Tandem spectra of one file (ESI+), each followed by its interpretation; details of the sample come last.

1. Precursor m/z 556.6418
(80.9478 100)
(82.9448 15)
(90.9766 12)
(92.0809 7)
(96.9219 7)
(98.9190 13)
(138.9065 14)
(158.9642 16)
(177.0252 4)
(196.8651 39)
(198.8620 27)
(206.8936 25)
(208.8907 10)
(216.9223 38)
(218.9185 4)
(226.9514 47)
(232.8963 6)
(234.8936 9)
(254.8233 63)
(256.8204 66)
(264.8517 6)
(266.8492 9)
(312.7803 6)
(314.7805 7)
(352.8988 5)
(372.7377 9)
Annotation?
Reads as inorganic or metal-containing ion. Confidence 0.80. Eluted at 91 s.

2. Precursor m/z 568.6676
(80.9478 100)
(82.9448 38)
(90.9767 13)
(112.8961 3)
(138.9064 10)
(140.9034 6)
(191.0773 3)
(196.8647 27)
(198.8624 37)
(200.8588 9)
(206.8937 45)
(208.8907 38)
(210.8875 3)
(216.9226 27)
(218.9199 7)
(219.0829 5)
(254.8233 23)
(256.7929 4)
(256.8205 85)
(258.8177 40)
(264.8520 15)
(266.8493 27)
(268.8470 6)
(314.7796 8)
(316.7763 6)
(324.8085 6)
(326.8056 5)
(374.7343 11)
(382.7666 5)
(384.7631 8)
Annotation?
Reads as inorganic or metal-containing ion. Confidence 0.80. Eluted at 91 s.

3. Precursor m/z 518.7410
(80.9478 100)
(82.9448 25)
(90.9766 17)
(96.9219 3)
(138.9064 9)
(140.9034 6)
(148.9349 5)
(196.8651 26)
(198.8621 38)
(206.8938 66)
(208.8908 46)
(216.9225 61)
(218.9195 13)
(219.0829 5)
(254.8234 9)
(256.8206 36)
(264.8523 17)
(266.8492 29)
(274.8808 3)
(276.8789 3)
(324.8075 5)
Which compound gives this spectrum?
Reads as inorganic or metal-containing ion. Confidence 0.80. Eluted at 91 s.

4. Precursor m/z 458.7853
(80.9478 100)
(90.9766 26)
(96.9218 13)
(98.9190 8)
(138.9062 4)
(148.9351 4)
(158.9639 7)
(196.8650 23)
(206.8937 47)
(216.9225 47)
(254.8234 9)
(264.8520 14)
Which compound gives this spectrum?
Reads as inorganic or metal-containing ion. Confidence 0.80. Eluted at 92 s.

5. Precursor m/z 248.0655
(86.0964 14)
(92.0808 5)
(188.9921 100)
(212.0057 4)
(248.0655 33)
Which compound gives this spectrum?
Tentative composition C7H16NNaO5P+. Confidence 0.52. Eluted at 92 s.
Fragment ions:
- m/z 86.0964 C5H12N+
- m/z 188.9921 C4H7NaO5P+ loss of C3H9N
- m/z 248.0655 C7H16NNaO5P+ precursor

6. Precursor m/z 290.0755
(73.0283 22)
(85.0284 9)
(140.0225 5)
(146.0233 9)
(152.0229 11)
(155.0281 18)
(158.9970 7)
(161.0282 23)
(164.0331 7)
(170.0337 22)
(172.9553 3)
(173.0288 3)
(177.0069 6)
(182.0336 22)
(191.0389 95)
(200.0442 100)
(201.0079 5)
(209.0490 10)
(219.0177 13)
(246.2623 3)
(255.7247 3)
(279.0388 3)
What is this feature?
By mass alone: 85.0284 C4H5O2+, 73.0283 C3H5O2+. Eluted at 99 s.

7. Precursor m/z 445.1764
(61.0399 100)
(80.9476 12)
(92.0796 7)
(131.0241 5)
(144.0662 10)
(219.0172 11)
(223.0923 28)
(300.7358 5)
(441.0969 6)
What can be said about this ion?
Ion C14H29N4O12+, likely [2M+H]+ of C7H14N2O6; structure open. This ion alone may not settle the call. Confidence 0.74. Eluted at 100 s.
Fragment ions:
- m/z 144.0662 C6H10NO3+
- m/z 223.0923 C7H15N2O6+

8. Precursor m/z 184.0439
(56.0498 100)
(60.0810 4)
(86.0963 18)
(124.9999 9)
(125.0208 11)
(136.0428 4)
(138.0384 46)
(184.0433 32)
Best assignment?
Precursor loses CH2O2 to 138.0384. By mass alone: 56.0498 C3H6N+. Eluted at 105 s.

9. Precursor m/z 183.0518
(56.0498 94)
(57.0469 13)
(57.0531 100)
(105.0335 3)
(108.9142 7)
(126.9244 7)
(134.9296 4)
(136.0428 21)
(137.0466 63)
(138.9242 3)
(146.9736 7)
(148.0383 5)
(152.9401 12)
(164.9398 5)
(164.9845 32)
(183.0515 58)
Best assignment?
Ion formula C5H12NO4S+; adduct and structure open. What was isolated is the M+1 isotope of that ion. Eluted at 105 s.

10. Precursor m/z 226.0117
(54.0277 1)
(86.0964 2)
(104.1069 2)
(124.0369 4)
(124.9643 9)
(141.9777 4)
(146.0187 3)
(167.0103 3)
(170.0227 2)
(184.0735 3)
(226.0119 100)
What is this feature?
Not annotated. Eluted at 105 s.

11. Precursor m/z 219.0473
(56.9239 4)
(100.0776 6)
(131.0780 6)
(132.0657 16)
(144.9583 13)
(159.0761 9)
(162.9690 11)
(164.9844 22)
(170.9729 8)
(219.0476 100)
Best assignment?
Not annotated. Eluted at 106 s.

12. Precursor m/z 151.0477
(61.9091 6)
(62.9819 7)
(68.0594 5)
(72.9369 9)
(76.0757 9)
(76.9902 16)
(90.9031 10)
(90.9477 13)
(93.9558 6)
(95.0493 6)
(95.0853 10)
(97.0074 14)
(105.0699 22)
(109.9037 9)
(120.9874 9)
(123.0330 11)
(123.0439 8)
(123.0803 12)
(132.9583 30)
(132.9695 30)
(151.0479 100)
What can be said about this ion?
Ion formula C5H8N2NaO2+; adduct and structure open. This ion alone may not settle the call. Eluted at 109 s.

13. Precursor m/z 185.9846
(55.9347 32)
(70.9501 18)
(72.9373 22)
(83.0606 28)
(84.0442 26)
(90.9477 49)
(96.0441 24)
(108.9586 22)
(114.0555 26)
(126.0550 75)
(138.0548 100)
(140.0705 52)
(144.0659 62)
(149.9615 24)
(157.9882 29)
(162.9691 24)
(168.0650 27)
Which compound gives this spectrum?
Unknown. Eluted at 109 s.

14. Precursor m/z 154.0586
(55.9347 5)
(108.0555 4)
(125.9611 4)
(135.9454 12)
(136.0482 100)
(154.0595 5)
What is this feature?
Ion C4H9N3NaO2+, likely [M+Na]+ of C4H9N3O2; structure open. Class: Carboxylic acids and derivatives. Confidence 0.84. Eluted at 110 s.
Fragment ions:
- m/z 136.0482 C4H7N3NaO+ loss of H2O
- m/z 154.0595 C4H9N3NaO2+ precursor
Chance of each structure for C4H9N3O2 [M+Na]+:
- Creatine, CN(CC(=O)O)C(=N)N: 22%
- 2-carbamimidamidopropanoic acid, CC(NC(=N)N)C(=O)O: 19%
- something else: 59%

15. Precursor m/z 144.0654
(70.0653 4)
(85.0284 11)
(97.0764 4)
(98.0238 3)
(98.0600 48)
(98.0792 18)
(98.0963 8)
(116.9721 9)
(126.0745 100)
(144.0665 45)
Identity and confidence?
Ion formula C6H10NO3+; adduct and structure open. Eluted at 114 s.

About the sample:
Source: Homo sapiens
Method: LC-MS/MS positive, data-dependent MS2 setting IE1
Material: plasma
Dataset: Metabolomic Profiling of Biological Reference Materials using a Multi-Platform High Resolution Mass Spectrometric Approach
